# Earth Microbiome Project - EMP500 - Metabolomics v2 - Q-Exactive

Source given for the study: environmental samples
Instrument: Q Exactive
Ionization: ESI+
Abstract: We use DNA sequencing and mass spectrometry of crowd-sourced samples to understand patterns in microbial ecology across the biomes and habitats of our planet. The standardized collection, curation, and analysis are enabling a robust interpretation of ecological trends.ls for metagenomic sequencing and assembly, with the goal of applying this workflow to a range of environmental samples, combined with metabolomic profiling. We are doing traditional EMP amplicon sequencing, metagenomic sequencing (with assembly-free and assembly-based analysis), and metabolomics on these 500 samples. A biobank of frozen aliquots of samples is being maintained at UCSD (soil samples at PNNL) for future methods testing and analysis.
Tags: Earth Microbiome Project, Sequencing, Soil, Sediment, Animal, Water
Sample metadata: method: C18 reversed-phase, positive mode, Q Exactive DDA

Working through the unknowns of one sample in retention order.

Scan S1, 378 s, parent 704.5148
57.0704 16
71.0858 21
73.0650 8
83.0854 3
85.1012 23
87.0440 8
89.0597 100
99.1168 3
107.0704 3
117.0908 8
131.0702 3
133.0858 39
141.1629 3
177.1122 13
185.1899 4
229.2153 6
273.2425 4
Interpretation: [M+NH4]+ of C34H70O13; a weak lead is CCCCCCCCCCOCCOCCOCCOCCOCCOCCOCCOCCOCCOCCOCCOCCO or something close to it. Class: Organooxygen compounds.
Structure candidates for C34H70O13 [M+NH4]+, most likely first: CCCCCCCCCCOCCOCCOCCOCCOCCOCCOCCOCCOCCOCCOCCOCCO: 0.58; something else: 0.42
Annotated peaks: 57.0704 C4H9+; 71.0858 C5H11+; 73.0650 C4H9O+; 85.1012 C6H13+; 87.0440 C4H7O2+; 89.0597 C4H9O2+; 117.0908 C6H13O2+; 133.0858 C6H13O3+; 177.1122 C8H17O4+; 229.2153 C14H29O2+

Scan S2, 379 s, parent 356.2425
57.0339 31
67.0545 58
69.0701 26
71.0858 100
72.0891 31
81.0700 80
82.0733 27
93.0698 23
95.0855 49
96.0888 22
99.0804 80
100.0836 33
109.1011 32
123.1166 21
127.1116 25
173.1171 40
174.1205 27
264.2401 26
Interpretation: Low-mass fragments fit 173.1171 C9H17O3+, 127.1116 C8H15O+, 123.1166 C9H15+, 109.1011 C8H13+, 99.0804 C6H11O+, 95.0855 C7H11+, 93.0698 C7H9+, 81.0700 C6H9+, 71.0858 C5H11+, 69.0701 C5H9+, 67.0545 C5H7+, 57.0339 C3H5O+. Formula candidates: C19H34NO5+ (score 0.31, explains 70%). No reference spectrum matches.

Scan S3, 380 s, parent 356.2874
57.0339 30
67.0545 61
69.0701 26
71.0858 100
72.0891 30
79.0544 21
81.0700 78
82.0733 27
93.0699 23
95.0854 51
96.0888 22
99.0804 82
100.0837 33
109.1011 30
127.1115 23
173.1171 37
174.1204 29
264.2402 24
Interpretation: Tentatively the lipid MG 18:2 (C21H38O4, [M+H]+). What was isolated is the M+1 isotope of that ion.

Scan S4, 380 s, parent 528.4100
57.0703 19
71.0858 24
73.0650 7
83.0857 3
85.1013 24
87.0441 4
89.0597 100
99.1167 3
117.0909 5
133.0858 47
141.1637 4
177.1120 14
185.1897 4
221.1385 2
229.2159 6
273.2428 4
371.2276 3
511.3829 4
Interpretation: [M+NH4]+ of C26H54O9; probably CCCCCCCCCCOCCOCCOCCOCCOCCOCCOCCOCCO or a near isomer. Class: Organooxygen compounds.
Structure candidates for C26H54O9 [M+NH4]+, most likely first: CCCCCCCCCCOCCOCCOCCOCCOCCOCCOCCOCCO: 0.71; something else: 0.29
Annotated peaks: 57.0703 C4H9+; 71.0858 C5H11+; 73.0650 C4H9O+; 85.1013 C6H13+; 87.0441 C4H7O2+; 89.0597 C4H9O2+; 117.0909 C6H13O2+; 133.0858 C6H13O3+; 177.1120 C8H17O4+; 229.2159 C14H29O2+; 273.2428 C16H33O3+; 511.3829 C26H55O9+ loss of NH3

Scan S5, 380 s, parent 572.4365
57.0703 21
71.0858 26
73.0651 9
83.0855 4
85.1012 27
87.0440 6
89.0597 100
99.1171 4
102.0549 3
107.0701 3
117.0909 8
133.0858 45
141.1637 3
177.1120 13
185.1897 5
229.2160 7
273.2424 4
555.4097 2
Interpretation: [M+NH4]+ of C28H58O10; a weak lead is CCCCCCCCCCOCCOCCOCCOCCOCCOCCOCCOCCOCCO or something close to it. Class: Organooxygen compounds.
Structure candidates for C28H58O10 [M+NH4]+, most likely first: CCCCCCCCCCOCCOCCOCCOCCOCCOCCOCCOCCOCCO: 0.54; CC(C)CCCCCCCOCCOCCOCCOCCOCCOCCOCCOCCOCCO: 0.04; something else: 0.42
Annotated peaks: 57.0703 C4H9+; 71.0858 C5H11+; 73.0651 C4H9O+; 85.1012 C6H13+; 87.0440 C4H7O2+; 89.0597 C4H9O2+; 99.1171 C7H15+; 117.0909 C6H13O2+; 133.0858 C6H13O3+; 177.1120 C8H17O4+; 185.1897 C12H25O+; 229.2160 C14H29O2+; 273.2424 C16H33O3+

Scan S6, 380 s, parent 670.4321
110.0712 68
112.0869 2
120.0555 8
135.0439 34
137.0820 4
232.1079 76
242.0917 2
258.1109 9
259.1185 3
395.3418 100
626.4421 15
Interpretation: Precursor loses CO2 to 626.4421. Low-mass fragments fit 120.0555 C6H6N3+, 110.0712 C5H8N3+. Possible markers: 110.0712 (histidine immonium). No confident formula. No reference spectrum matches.

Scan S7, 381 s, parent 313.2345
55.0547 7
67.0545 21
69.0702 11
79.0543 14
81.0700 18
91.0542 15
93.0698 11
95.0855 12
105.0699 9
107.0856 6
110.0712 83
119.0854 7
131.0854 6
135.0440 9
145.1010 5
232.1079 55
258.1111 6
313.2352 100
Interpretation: Ion formula probably C16H34NaO4+. Another ion of the same compound would help confirm this.

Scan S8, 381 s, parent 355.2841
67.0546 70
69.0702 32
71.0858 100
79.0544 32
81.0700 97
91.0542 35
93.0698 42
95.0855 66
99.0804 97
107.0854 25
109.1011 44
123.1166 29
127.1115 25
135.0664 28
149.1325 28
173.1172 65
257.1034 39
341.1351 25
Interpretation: Tentatively the lipid MG 18:2 (C21H38O4, [M+H]+).
Annotated peaks: 67.0546 C5H7+; 69.0702 C5H9+; 71.0858 C5H11+; 79.0544 C6H7+; 81.0700 C6H9+; 91.0542 C7H7+; 93.0698 C7H9+; 95.0855 C7H11+; 99.0804 C6H11O+; 107.0854 C8H11+; 109.1011 C8H13+; 123.1166 C9H15+; 127.1115 C8H15O+; 149.1325 C11H17+; 173.1172 C9H17O3+

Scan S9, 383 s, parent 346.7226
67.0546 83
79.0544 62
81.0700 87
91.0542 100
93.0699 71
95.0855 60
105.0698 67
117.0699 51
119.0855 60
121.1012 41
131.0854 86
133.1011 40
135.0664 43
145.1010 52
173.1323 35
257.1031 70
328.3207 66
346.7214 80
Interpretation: Low-mass fragments fit 145.1010 C11H13+, 135.0664 C6H7N4+, 133.1011 C10H13+, 131.0854 C10H11+, 121.1012 C9H13+, 119.0855 C9H11+, 117.0699 C9H9+, 105.0698 C8H9+, 95.0855 C7H11+, 93.0699 C7H9+, 91.0542 C7H7+, 81.0700 C6H9+, 79.0544 C6H7+, 67.0546 C5H7+. Possible markers: 91.0542 (benzyl or tropylium). No confident formula. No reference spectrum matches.

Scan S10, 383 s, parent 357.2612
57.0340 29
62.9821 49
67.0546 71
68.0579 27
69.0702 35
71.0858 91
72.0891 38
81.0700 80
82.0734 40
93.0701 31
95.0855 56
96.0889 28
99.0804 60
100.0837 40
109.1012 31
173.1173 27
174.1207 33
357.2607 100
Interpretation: Low-mass fragments fit 109.1012 C8H13+, 99.0804 C6H11O+, 95.0855 C7H11+, 93.0701 C7H9+, 81.0700 C6H9+, 71.0858 C5H11+, 69.0702 C5H9+, 67.0546 C5H7+. No confident formula. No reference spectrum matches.

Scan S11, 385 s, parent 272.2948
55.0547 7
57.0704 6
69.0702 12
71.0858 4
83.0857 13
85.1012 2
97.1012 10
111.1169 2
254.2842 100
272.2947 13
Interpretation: Tentatively the lipid SPB 17:0;O (C17H37NO, [M+H]+).
Annotated peaks: 55.0547 C4H7+; 57.0704 C4H9+; 69.0702 C5H9+; 83.0857 C6H11+; 97.1012 C7H13+; 254.2842 C17H36N+ loss of H2O; 272.2947 precursor

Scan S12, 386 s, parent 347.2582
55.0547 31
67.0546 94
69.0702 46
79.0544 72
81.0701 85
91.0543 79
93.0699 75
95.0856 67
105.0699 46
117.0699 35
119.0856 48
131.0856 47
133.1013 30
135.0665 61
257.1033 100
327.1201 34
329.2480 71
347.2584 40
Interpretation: Composition C22H35O3+; not identified further.
Annotated peaks: 55.0547 C4H7+; 67.0546 C5H7+; 69.0702 C5H9+; 79.0544 C6H7+; 81.0701 C6H9+; 91.0543 C7H7+; 93.0699 C7H9+; 95.0856 C7H11+; 105.0699 C8H9+; 117.0699 C9H9+; 119.0856 C9H11+; 131.0856 C10H11+; 133.1013 C10H13+; 329.2480 C22H33O2+ loss of H2O; 347.2584 precursor

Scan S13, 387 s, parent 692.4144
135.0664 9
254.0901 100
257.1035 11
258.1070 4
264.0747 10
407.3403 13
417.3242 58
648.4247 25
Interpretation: Precursor loses CO2 to 648.4247. Low-mass fragments fit 135.0664 C6H7N4+. No confident formula. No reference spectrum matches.

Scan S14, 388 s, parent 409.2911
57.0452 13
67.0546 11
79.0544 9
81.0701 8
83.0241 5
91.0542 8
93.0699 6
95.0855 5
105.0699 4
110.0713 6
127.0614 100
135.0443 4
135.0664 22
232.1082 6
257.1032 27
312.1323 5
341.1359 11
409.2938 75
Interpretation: Low-mass fragments fit 135.0664 C6H7N4+, 110.0713 C5H8N3+, 93.0699 C7H9+, 91.0542 C7H7+, 83.0241 C3H3N2O+, 81.0701 C6H9+, 79.0544 C6H7+, 67.0546 C5H7+, 57.0452 C2H5N2+. No confident formula. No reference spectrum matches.

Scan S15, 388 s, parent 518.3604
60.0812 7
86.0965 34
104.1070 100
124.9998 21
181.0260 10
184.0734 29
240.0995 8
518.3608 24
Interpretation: Tentatively the lipid LPC O-19:3 (C27H52NO6P, [M+H]+).
Annotated peaks: 60.0812 C3H10N+; 86.0965 C5H12N+; 104.1070 C5H14NO+; 124.9998 C2H6O4P+; 181.0260 C5H10O5P+; 184.0734 C5H15NO4P+; 240.0995 C8H19NO5P+; 518.3608 precursor

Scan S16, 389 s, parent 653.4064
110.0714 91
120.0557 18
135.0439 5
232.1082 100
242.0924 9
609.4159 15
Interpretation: Precursor loses CO2 to 609.4159. Low-mass fragments fit 120.0557 C6H6N3+, 110.0714 C5H8N3+. Possible markers: 110.0714 (histidine immonium). Formula candidates: C40H53N4O4+ (score 0.23, explains 100%). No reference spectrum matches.

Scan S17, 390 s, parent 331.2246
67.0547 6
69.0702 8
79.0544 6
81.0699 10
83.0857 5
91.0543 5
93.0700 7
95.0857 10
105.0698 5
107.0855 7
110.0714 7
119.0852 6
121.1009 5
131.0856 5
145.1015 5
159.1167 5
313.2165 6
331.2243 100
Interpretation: Low-mass fragments fit 131.0856 C10H11+, 121.1009 C9H13+, 119.0852 C9H11+, 110.0714 C5H8N3+, 107.0855 C8H11+, 105.0698 C8H9+, 95.0857 C7H11+, 93.0700 C7H9+, 91.0543 C7H7+, 83.0857 C6H11+, 81.0699 C6H9+, 79.0544 C6H7+, 69.0702 C5H9+, 67.0547 C5H7+. Possible markers: 110.0714 (histidine immonium), 91.0543 (benzyl or tropylium). Formula candidates: C17H27N6O+ (score 0.46, explains 91%). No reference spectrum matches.

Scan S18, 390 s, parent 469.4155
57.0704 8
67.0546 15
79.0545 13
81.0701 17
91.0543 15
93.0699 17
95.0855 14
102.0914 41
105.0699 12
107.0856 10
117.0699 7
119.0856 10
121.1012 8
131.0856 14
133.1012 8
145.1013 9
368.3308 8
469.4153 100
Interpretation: Formula candidates: C31H53N2O+ (score 0.76, explains 96%). If right, neutral C31H52N2O, [M+H]+. If C31H53N2O+: main product ions: 368.3308 C26H42N+, 145.1013 C11H13+, 133.1012 C10H13+, 131.0856 C10H11+, 121.1012 C9H13+, 119.0856 C9H11+, 117.0699 C9H9+, 107.0856 C8H11+, 105.0699 C8H9+, 102.0914 C5H12NO+, 95.0855 C7H11+, 93.0699 C7H9+, 91.0543 C7H7+, 81.0701 C6H9+, 79.0545 C6H7+, 67.0546 C5H7+, 57.0704 C4H9+. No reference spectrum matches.

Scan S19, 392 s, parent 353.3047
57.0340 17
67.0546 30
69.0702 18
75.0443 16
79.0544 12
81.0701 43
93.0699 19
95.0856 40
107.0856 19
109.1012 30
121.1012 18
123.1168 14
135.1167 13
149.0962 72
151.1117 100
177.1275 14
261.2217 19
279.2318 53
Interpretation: Composition C22H41O3+; not identified further. A better scan would help confirm this.
Annotated peaks: 57.0340 C3H5O+; 67.0546 C5H7+; 69.0702 C5H9+; 75.0443 C3H7O2+; 79.0544 C6H7+; 81.0701 C6H9+; 93.0699 C7H9+; 95.0856 C7H11+; 107.0856 C8H11+; 109.1012 C8H13+; 121.1012 C9H13+; 123.1168 C9H15+; 135.1167 C10H15+; 149.0962 C10H13O+; 151.1117 C10H15O+; 177.1275 C12H17O+; 279.2318 C18H31O2+ loss of C4H10O

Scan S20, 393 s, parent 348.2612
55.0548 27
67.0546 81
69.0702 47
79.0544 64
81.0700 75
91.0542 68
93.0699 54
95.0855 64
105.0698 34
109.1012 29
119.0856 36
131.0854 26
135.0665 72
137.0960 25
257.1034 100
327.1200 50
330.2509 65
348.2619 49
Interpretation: Composition C22H35O3+; not identified further. What was isolated is the M+1 isotope of that ion.

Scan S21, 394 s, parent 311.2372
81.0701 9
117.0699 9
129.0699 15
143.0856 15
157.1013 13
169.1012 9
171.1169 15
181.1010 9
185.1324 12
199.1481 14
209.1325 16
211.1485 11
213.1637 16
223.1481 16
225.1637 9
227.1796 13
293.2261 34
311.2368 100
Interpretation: Tentatively the lipid FA 22:6 (C22H32O2, [M+H-H2O]+).
Annotated peaks: 81.0701 C6H9+; 117.0699 C9H9+; 129.0699 C10H9+; 143.0856 C11H11+; 157.1013 C12H13+; 169.1012 C13H13+; 171.1169 C13H15+; 181.1010 C14H13+; 185.1324 C14H17+; 199.1481 C15H19+; 209.1325 C16H17+; 211.1485 C16H19+; 213.1637 C16H21+ loss of C6H10O; 223.1481 C17H19+ loss of C5H12O; 225.1637 C17H21+ loss of C5H10O; 227.1796 C17H23+ loss of C5H8O; 293.2261 C22H29+ loss of H2O; 311.2368 precursor

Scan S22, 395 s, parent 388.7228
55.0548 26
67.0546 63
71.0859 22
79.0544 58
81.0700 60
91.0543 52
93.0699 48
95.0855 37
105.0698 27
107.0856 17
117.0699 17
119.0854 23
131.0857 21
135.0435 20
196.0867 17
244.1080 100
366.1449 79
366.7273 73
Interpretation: Low-mass fragments fit 131.0857 C10H11+, 119.0854 C9H11+, 117.0699 C9H9+, 107.0856 C8H11+, 105.0698 C8H9+, 95.0855 C7H11+, 93.0699 C7H9+, 91.0543 C7H7+, 81.0700 C6H9+, 79.0544 C6H7+, 71.0859 C5H11+, 67.0546 C5H7+. Possible markers: 91.0543 (benzyl or tropylium). No confident formula. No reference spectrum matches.

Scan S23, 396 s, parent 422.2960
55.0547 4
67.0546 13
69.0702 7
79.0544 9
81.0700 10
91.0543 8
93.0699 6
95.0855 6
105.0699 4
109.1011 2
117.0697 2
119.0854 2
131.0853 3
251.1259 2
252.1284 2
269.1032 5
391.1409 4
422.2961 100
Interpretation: Low-mass fragments fit 131.0853 C10H11+, 119.0854 C9H11+, 117.0697 C9H9+, 109.1011 C8H13+, 105.0699 C8H9+, 95.0855 C7H11+, 93.0699 C7H9+, 91.0543 C7H7+, 81.0700 C6H9+, 79.0544 C6H7+, 69.0702 C5H9+, 67.0546 C5H7+. Possible markers: 91.0543 (benzyl or tropylium). No confident formula. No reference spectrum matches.

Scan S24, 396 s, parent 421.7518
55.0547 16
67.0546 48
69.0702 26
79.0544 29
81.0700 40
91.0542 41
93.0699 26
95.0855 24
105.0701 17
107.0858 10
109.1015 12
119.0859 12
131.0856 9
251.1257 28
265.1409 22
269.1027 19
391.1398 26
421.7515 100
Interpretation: Low-mass fragments fit 131.0856 C10H11+, 119.0859 C9H11+, 109.1015 C8H13+, 107.0858 C8H11+, 105.0701 C8H9+, 95.0855 C7H11+, 93.0699 C7H9+, 91.0542 C7H7+, 81.0700 C6H9+, 79.0544 C6H7+, 69.0702 C5H9+, 67.0546 C5H7+. Possible markers: 91.0542 (benzyl or tropylium). No confident formula. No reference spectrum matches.

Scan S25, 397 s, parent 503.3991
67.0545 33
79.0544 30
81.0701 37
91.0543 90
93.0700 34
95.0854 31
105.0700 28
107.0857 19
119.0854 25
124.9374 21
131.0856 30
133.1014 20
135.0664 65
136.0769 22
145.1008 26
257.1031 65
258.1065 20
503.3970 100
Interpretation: Low-mass fragments fit 145.1008 C11H13+, 135.0664 C6H7N4+, 133.1014 C10H13+, 131.0856 C10H11+, 119.0854 C9H11+, 107.0857 C8H11+, 105.0700 C8H9+, 95.0854 C7H11+, 93.0700 C7H9+, 91.0543 C7H7+, 81.0701 C6H9+, 79.0544 C6H7+, 67.0545 C5H7+. Possible markers: 91.0543 (benzyl or tropylium). No confident formula. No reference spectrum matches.
